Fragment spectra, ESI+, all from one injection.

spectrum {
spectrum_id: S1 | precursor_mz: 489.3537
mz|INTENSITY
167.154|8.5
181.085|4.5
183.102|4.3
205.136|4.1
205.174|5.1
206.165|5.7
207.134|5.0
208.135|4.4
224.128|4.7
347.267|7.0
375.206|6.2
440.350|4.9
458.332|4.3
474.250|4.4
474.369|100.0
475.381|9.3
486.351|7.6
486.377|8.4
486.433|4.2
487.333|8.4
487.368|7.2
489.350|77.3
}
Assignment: Tentative composition C28H50NaO5+. This scan alone may not settle the call. Much of the strong signal is not assigned to this ion. tR 507 s.

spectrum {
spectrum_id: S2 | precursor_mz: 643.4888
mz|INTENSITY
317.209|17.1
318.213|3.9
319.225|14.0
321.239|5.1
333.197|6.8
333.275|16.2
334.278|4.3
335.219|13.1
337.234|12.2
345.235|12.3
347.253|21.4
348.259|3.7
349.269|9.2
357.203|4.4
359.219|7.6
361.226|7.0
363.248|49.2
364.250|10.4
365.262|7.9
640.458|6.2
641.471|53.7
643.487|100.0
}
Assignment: Tentative composition C38H68NaO6+. tR 519 s.
Peak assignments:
- 643.487 C38H68NaO6+ precursor
- 365.262 C20H38NaO4+
- 363.248 C20H36NaO4+
- 359.219 C20H32NaO4+
- 357.203 C20H30NaO4+
- 349.269 C20H38NaO3+
- 347.253 C20H36NaO3+
- 333.275 C20H38NaO2+

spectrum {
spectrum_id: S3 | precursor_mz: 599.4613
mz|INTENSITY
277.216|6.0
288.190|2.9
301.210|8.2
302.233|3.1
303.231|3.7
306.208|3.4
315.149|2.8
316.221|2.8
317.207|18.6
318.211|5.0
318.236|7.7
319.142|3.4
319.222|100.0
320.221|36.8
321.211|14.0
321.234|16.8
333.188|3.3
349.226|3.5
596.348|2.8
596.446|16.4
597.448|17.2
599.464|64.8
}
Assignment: Tentative composition C36H64NaO5+. This ion alone may not settle the call. tR 520 s.
Peak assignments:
- 599.464 C36H64NaO5+ precursor
- 319.222 C18H32NaO3+
- 317.207 C18H30NaO3+
- 301.210 C18H30NaO2+

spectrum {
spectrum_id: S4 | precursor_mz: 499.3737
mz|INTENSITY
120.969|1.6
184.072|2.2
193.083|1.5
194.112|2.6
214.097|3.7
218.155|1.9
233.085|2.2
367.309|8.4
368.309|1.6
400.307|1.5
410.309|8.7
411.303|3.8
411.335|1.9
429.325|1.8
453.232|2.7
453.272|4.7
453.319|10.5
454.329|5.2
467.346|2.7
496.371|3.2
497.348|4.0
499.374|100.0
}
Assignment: Tentative composition C30H52NaO4+. This ion alone may not settle the call. tR 522 s.

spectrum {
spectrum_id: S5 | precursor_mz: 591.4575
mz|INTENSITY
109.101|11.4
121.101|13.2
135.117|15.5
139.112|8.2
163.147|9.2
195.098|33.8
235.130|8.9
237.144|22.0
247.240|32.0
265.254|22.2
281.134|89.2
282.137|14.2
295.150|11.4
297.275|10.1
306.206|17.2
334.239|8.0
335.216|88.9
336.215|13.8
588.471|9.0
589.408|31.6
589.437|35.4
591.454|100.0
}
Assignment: Low-mass fragments fit 135.117 C10H15+, 121.101 C9H13+, 109.101 C8H13+. Tentative formulas, best first: C31H63N2O8+ (score 0.09, explains 87%). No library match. tR 505 s.

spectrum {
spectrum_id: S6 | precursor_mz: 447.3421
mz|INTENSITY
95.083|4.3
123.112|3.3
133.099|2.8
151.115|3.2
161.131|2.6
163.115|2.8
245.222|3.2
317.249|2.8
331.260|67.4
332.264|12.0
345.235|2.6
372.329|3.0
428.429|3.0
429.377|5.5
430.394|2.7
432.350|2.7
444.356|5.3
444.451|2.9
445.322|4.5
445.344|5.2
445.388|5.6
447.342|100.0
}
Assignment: Tentative composition C28H47O4+. This scan alone may not settle the call. tR 522 s.
Ranked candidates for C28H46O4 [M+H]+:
- 0.13 Didecyl phthalate, CCCCCCCCCCOC(=O)c1ccccc1C(=O)OCCCCCCCCCC
- 0.04 bis(2-propylheptyl) benzene-1,2-dicarboxylate, CCCCCC(CCC)COC(=O)c1ccccc1C(=O)OCC(CCC)CCCCC
- 0.83 not listed
Peak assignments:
- 447.342 C28H47O4+ precursor
- 331.260 C22H35O2+
- 317.249 C21H33O2+

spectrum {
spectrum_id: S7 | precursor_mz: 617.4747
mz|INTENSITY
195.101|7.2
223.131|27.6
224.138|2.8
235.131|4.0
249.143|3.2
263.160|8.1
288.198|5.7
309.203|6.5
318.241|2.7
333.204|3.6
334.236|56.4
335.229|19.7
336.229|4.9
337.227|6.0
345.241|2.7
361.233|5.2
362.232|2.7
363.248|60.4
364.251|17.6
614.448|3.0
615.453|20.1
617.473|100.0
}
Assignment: Likely formula C36H66O6 ([M+Na]+, ion C36H66NaO6+). This scan alone may not settle the call. tR 525 s.
Peak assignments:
- 617.473 C36H66NaO6+ precursor
- 363.248 C20H36NaO4+
- 361.233 C20H34NaO4+
- 345.241 C20H34NaO3+
- 263.160 C14H24NaO3+
- 249.143 C13H22NaO3+
- 195.101 C11H15O3+

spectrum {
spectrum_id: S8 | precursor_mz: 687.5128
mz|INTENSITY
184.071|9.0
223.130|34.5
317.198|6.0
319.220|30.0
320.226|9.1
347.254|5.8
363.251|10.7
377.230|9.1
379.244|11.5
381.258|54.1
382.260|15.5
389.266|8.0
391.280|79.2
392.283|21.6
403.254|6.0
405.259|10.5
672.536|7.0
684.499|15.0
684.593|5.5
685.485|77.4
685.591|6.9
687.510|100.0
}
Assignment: Tentative composition C40H72NaO7+. This ion alone may not settle the call. tR 516 s.
Peak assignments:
- 687.510 C40H72NaO7+ precursor
- 381.258 C20H38NaO5+
- 347.254 C20H36NaO3+
- 317.198 C16H29O6+
- 223.130 C11H20NaO3+

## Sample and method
Source given for the study: animalia
Mass spectrometer: maXis
Preparation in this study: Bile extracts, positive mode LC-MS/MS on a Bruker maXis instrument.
Material: bile
Method: positive mode LC-MS/MS, maXis
Title: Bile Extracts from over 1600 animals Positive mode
Tags: Bile Acids, Animals, Bile Salts
Repository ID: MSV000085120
